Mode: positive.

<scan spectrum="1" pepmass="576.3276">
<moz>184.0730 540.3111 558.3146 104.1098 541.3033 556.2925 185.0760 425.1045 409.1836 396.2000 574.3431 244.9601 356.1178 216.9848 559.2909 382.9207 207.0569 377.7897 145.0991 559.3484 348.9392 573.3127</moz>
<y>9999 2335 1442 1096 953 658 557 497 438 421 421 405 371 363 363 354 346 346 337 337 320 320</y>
<label>"C5H15NO4P+" "" "" "" "" "" "" "" "" "" "" "" "" "" "" "" "" "" "" "" "" ""</label>
</scan>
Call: A weak lead: LPC 20:4;O2, C28H50NO9P, [M+H]+. This scan alone may not settle the call. Observed at 315 s.

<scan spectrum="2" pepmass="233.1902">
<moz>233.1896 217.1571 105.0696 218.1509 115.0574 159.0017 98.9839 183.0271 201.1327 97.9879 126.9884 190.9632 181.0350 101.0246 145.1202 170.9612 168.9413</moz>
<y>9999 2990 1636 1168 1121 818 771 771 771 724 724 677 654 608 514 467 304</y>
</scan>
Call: Tentative composition C16H25O+. This scan alone may not settle the call. Observed at 297 s.

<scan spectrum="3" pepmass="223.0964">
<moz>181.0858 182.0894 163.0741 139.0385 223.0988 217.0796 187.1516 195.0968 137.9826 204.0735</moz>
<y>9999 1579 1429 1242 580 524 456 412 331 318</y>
<label>"C10H13O3+" "" "C10H11O2+" "C7H7O3+" "" "" "" "" "" ""</label>
</scan>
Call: Ion formula C12H15O4+; adduct and structure open. This scan alone may not settle the call. Observed at 310 s.
Candidates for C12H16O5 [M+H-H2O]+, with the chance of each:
CMPF, CCCc1oc(CCC(=O)O)c(C(=O)O)c1C 30%
something else 70%

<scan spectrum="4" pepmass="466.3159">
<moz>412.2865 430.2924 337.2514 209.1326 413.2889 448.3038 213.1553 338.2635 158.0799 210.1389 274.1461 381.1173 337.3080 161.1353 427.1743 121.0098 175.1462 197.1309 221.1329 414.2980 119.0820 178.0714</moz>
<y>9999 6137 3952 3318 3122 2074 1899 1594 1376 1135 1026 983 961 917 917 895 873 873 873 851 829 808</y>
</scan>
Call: C26H44NO6+; most likely C26H43NO6 as [M+H]+. No structure assigned. Observed at 325 s.

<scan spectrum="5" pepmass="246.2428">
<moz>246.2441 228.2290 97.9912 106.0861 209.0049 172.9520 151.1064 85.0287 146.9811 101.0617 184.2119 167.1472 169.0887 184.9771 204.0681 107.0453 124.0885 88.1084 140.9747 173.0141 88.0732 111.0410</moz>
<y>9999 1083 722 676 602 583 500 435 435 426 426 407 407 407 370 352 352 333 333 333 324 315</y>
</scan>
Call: By mass alone: 106.0861 C4H12NO2+. Observed at 301 s.

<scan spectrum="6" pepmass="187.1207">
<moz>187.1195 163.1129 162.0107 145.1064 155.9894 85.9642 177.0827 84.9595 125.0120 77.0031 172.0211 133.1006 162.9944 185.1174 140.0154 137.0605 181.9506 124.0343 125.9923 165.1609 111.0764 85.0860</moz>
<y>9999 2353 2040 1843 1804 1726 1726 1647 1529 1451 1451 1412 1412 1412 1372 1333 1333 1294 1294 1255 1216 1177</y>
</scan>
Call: Ion formula C10H16N2Na+; adduct and structure open. Another ion of the same compound would help confirm this. Much of the strong signal is not assigned to this ion. Observed at 316 s.

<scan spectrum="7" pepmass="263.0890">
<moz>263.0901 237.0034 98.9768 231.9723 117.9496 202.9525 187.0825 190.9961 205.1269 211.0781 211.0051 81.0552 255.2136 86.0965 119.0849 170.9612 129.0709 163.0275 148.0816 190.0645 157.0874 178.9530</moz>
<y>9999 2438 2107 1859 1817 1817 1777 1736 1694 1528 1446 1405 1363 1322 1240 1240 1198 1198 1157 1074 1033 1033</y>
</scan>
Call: By mass alone: 119.0849 C9H11+, 86.0965 C5H12N+. Observed at 313 s.

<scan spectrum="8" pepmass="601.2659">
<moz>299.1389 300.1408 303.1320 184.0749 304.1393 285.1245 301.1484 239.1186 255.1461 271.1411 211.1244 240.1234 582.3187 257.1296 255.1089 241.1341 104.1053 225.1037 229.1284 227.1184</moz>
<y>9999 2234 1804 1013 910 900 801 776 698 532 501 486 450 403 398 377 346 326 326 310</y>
<label>"C17H19N2O3+" "" "" "C12H10NO+" "C13H22NO7+" "" "" "" "" "" "" "C12H18NO4+" "" "" "" "" "" "" "" ""</label>
</scan>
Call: C33H37N4O7+; most likely C33H36N4O7 as [M+H]+. No structure assigned. Observed at 313 s.

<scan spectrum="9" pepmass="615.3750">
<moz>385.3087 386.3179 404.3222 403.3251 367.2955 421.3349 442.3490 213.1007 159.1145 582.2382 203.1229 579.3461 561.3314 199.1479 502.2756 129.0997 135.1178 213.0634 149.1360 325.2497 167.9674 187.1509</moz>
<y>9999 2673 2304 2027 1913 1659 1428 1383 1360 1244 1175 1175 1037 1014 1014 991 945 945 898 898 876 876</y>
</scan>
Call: Ion formula C32H55O11+; adduct and structure open. This scan alone may not settle the call. Observed at 323 s.

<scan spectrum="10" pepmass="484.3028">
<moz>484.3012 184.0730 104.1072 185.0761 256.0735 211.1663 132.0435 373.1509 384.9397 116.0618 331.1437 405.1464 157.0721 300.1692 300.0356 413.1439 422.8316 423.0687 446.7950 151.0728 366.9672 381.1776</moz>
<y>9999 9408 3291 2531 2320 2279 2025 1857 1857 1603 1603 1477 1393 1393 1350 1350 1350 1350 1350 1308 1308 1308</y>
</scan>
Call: Tentative composition C22H47NO8P+. Observed at 307 s.

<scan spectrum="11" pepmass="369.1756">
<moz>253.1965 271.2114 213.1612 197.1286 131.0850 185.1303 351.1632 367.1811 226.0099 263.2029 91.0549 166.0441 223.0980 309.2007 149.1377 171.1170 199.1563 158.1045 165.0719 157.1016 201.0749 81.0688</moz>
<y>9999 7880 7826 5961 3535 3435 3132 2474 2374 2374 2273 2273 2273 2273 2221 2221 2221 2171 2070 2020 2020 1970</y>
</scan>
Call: By mass alone: 131.0850 C10H11+. Observed at 301 s.

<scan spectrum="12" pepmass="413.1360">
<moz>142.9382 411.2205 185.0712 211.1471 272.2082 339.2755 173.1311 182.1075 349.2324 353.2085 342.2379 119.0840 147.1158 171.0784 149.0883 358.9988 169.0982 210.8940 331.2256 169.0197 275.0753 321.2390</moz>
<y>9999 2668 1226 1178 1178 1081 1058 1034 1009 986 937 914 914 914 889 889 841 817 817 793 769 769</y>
<label>"C2KO5+" "" "" "C16H19+" "" "" "" "" "" "" "" "" "C11H15+" "C7H16KO2+" "" "" "C8H18KO+" "" "" "" "" ""</label>
</scan>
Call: Tentative composition C21H26KO6+. Observed at 303 s.

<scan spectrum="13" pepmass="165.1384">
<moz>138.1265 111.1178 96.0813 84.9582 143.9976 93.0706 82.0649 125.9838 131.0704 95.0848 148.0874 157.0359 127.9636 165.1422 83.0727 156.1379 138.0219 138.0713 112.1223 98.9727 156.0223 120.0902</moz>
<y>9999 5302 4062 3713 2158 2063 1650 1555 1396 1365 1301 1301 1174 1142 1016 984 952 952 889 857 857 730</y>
<label>"C9H16N+" "" "C6H10N+" "" "" "C7H9+" "C5H8N+" "" "" "C7H11+" "" "" "" "" "" "" "" "" "" "" "" ""</label>
</scan>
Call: C10H17N2+; most likely C10H16N2 as [M+H]+. No structure assigned. This scan alone may not settle the call. Observed at 314 s.
Candidates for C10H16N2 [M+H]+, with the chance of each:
2,5-diisocyano-2,5-dimethylhexane, [C-]#[N+]C(C)(C)CCC(C)(C)[N+]#[C-] 30%
1,8-diisocyanooctane, [C-]#[N+]CCCCCCCC[N+]#[C-] 14%
2,2,5,5-tetramethylhexanedinitrile, CC(C)(C#N)CCC(C)(C)C#N 10%
2,5-diisocyano-2,4-dimethylhexane, [C-]#[N+]C(C)C(C)CC(C)(C)[N+]#[C-] 5%
something else 41%

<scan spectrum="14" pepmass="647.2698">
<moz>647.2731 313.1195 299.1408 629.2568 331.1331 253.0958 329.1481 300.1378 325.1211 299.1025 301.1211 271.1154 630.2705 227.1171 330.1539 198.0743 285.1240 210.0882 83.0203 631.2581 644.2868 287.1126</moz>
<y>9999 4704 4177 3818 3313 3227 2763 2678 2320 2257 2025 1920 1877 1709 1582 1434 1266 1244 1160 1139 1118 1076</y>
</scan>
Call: Candidate ion formulas, none certain: C32H38F3N4O7+ (84% of fragment height). Top candidate: [M+H]+ of C32H37F3N4O7. Assuming C32H38F3N4O7+: fragments: 629.2568 C32H36F3N4O6+, 330.1539 C15H24NO7+, 329.1481 C18H21N2O4+, 301.1211 C21H17O2+, 299.1408 C11H21F2N2O5+, 253.0958 C15H13N2O2+, 227.1171 C14H15N2O+, 210.0882 C6H13FN3O4+. Observed at 298 s.

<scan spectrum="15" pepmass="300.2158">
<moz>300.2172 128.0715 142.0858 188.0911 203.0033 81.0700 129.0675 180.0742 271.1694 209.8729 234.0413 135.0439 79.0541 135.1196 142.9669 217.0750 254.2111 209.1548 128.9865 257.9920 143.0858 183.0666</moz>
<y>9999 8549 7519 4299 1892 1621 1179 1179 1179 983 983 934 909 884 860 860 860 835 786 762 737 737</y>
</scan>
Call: Ion formula C16H30NO4+; adduct and structure open. This scan alone may not settle the call. Observed at 298 s.

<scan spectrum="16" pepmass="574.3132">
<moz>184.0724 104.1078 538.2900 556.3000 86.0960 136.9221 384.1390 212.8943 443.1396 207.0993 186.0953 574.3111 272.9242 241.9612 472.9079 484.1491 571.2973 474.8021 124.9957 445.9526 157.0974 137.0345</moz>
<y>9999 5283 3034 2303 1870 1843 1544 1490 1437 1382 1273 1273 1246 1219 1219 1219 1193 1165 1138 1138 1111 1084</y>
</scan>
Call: Tentative composition C28H49NO9P+. Observed at 302 s.

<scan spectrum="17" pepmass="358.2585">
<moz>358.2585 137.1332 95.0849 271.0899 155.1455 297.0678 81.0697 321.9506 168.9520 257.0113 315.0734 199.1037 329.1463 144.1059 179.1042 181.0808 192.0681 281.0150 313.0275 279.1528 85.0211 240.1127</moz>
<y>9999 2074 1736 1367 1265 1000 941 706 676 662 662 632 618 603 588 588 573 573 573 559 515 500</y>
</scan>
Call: Tentative composition C19H36NO5+. This scan alone may not settle the call. Observed at 311 s.

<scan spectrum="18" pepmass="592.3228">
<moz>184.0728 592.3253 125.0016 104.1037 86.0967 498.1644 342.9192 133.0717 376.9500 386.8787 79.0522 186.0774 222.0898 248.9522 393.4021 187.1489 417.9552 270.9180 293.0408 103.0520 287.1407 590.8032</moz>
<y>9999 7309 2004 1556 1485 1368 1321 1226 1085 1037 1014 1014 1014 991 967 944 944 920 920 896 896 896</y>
<label>"C5H15NO4P+" "precursor" "" "" "C5H12N+" "" "" "" "" "" "" "" "" "" "" "" "" "" "C10H14O8P+" "" "C14H24O4P+" ""</label>
</scan>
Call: Tentative composition C28H51NO10P+. Observed at 315 s.
Candidates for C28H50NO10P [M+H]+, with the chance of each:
2-(prostaglandin H2)-glycero-3-phosphocholine, CCCCCC(O)C=CC1C2CC(OO2)C1CC=CCCCC(=O)OC(CO)COP(=O)([O-])OCC[N+](C)(C)C 39%
2-(prostaglandin E2)-glycero-3-phosphocholine, CCCCCC(O)C=CC1C(O)CC(=O)C1CC=CCCCC(=O)OC(CO)COP(=O)([O-])OCC[N+](C)(C)C 7%
something else 54%

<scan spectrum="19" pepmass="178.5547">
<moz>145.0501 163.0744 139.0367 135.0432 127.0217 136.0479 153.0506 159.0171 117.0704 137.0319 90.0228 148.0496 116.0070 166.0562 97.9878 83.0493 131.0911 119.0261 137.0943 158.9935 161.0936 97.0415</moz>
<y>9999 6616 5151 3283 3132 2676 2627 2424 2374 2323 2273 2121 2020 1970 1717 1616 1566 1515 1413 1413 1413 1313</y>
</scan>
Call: Unassigned. Observed at 311 s.

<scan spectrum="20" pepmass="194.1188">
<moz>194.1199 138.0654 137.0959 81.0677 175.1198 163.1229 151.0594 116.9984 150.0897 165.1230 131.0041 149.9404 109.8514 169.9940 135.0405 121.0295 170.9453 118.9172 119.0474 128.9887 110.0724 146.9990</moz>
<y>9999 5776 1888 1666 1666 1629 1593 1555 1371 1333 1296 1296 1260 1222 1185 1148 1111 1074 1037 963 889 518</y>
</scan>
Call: Likely inorganic or metal-containing ion. This scan alone may not settle the call. Observed at 318 s.

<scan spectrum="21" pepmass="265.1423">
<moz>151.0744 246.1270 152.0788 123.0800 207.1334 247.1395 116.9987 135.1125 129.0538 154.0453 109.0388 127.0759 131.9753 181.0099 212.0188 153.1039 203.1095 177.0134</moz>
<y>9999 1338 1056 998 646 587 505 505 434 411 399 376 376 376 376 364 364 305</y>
<label>"C9H11O2+" "" "" "C8H11O+" "" "" "" "" "C6H9O3+" "" "" "" "" "" "" "" "" ""</label>
</scan>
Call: C15H21O4+; most likely C15H20O4 as [M+H]+. No structure assigned. This scan alone may not settle the call. Observed at 298 s.
Candidates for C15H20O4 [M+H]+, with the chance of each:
Gamma-CEHC, Cc1c(O)cc2c(c1C)OC(C)(CCC(=O)O)CC2 40%
Cc1cc(O)c(C)c2c1OC(C)(CCC(=O)O)CC2 22%
something else 38%

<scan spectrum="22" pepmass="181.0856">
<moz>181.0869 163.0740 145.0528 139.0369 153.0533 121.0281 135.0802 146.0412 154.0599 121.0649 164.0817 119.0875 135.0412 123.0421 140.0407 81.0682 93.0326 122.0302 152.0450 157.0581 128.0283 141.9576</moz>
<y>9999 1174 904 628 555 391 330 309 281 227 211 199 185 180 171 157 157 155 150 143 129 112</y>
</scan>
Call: Ion formula C10H13O3+; adduct and structure open. Observed at 311 s.

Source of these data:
Organism: Homo sapiens
Instrument: maXis 4G
Preparation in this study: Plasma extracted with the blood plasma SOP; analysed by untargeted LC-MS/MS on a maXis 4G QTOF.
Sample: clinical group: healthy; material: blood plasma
Title: Nobel twin study blood plasma
Keywords: blood, serum, twins, NAFLD, Cirrhosis
